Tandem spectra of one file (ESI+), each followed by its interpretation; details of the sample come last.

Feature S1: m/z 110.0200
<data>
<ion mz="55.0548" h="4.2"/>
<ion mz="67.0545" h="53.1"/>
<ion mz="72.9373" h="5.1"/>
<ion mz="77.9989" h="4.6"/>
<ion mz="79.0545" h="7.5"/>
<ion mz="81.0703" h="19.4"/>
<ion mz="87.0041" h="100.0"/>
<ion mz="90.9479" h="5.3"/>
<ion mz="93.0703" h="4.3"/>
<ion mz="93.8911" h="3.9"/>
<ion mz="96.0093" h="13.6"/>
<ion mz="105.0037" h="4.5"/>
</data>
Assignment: Likely magnesium adduct ion: MgC2H4N3O+. A better scan would help confirm this. Confidence 0.90. Eluted at 206 s.

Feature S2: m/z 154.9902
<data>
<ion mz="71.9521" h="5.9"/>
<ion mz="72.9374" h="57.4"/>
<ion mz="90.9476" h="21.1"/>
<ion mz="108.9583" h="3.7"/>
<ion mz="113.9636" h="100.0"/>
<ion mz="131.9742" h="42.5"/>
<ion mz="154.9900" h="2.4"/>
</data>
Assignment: Reads as inorganic or metal-containing ion. Confidence 0.80. Eluted at 207 s.

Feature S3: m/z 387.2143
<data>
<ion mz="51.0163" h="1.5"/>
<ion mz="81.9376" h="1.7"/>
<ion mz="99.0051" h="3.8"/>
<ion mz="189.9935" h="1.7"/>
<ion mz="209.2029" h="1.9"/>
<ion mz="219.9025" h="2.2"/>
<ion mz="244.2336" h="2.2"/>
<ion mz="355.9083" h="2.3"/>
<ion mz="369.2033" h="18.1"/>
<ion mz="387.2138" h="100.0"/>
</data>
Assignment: Ion formula probably C21H32NaO5+. Confidence 0.86. Eluted at 209 s.
Peak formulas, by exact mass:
  99.0051 C2H4NaO3+
  369.2033 C21H30NaO4+ (H2O lost)
  387.2138 C21H32NaO5+ (precursor)

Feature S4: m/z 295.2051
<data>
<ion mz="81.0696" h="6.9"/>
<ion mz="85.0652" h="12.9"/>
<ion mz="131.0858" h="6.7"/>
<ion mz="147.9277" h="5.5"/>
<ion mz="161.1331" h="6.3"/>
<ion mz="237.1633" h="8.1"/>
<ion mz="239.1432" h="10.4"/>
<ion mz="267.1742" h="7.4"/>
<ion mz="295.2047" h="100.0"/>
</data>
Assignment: Ion formula probably C21H27O+. Confidence 0.72. Eluted at 213 s.
Chance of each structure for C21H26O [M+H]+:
  CCC1(c2ccc3c(c2)CCCO3)CC(C)=CC=C1C1CC1, p=0.11
  other, p=0.89
Peak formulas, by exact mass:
  81.0696 C6H9+
  85.0652 C5H9O+
  131.0858 C10H11+
  161.1331 C12H17+
  237.1633 C18H21+ (C3H6O lost)
  239.1432 C17H19O+ (C4H8 lost)
  267.1742 C19H23O+ (C2H4 lost)
  295.2047 C21H27O+ (precursor)

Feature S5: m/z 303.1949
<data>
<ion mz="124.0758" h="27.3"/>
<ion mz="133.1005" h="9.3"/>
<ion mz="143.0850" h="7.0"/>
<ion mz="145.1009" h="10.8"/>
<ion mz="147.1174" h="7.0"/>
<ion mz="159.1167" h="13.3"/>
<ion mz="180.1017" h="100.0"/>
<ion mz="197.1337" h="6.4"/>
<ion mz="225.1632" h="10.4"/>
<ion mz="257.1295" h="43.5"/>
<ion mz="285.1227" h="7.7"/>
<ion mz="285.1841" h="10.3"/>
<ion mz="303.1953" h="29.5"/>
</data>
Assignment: The ion is C19H27O3+. A better scan would help confirm this. Much of the strong signal is not assigned to this ion. Eluted at 215 s.

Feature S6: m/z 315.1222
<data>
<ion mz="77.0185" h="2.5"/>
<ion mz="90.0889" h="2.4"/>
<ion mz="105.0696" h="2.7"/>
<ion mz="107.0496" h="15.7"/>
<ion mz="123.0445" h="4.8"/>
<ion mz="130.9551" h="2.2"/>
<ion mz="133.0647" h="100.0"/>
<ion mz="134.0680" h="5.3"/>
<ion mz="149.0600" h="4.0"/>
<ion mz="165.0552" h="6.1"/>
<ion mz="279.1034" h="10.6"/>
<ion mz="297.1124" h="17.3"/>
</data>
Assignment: Tentatively 6-Hydroxyenterolactone, O=C1OCC(Cc2cccc(O)c2)C1Cc1cc(O)ccc1O or a related isomer (C18H18O5, [M+H]+). Likely class: Furanoid lignans. Confidence 0.52. Eluted at 216 s.
Chance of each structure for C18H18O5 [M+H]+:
  5-Hydroxyenterolactone, O=C1OCC(Cc2cccc(O)c2)C1Cc1cc(O)cc(O)c1, p=0.26
  4'-Hydroxyenterolactone, O=C1OCC(Cc2ccc(O)c(O)c2)C1Cc1cccc(O)c1, p=0.10
  4-Hydroxyenterolactone, O=C1OCC(Cc2cccc(O)c2)C1Cc1ccc(O)c(O)c1, p=0.08
  6'-Hydroxyenterolactone, O=C1OCC(Cc2cc(O)ccc2O)C1Cc1cccc(O)c1, p=0.04
  6-Hydroxyenterolactone, O=C1OCC(Cc2cccc(O)c2)C1Cc1cc(O)ccc1O, p=0.04
  other, p=0.48
Peak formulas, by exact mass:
  107.0496 C7H7O+
  123.0445 C7H7O2+
  133.0647 C9H9O+
  165.0552 C9H9O3+
  297.1124 C18H17O4+ (H2O lost)

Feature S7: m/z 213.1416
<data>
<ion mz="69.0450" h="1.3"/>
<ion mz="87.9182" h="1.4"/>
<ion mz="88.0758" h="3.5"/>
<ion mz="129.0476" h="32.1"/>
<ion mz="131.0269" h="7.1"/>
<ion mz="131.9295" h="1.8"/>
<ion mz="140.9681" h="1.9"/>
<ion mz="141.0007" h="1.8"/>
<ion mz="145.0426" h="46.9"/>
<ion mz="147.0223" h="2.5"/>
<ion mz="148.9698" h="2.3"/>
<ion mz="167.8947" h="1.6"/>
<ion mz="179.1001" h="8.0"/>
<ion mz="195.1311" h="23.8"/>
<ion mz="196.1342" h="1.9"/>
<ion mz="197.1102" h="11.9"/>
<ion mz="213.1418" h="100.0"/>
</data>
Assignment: Neutral losses: H2O to 195.1311. Eluted at 216 s.

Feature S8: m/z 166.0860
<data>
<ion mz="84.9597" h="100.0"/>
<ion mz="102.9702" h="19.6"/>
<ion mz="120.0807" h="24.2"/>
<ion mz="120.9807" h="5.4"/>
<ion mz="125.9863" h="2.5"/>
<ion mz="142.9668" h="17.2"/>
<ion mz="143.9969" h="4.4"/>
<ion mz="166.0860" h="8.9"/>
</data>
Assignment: The ion is C9H12NO2+. Much of the strong signal is not assigned to this ion. Eluted at 218 s.

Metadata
Species: Rattus norvegicus
Instrument: Q Exactive
Preparation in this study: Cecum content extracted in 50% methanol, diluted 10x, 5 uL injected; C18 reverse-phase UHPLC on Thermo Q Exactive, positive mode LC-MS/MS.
Sample: extract: 50% MeOH; setting: site NY; material: cecum; method: C18 reverse phase, positive mode, Q Exactive
Study: CMI - SEED - Cecum Metabolomics
